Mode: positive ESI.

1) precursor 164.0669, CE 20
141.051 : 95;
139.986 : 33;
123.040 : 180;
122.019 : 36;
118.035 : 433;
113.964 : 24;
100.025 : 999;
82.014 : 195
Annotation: Likely magnesium adduct ion: MgC6H10N3O+. Retention time: 10.1 min.

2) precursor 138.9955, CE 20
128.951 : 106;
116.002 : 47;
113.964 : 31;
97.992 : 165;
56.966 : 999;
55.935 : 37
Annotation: Likely inorganic or metal-containing ion. The spectrum may be mixed. Retention time: 10.1 min.

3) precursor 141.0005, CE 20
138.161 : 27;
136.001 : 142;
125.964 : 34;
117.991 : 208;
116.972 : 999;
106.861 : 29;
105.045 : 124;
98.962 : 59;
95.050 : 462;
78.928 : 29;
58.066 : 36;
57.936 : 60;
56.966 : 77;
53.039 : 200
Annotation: Composition C6H5O2S+; not identified further. Some main peaks are unassigned, so the spectrum may be mixed. The spectrum may be mixed. Retention time: 10.0 min.

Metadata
MS platform: Thermo Q Exactive HF hybrid Orbitrap
Run type: pooled QC
Run details: material: Phytoplankton
Project: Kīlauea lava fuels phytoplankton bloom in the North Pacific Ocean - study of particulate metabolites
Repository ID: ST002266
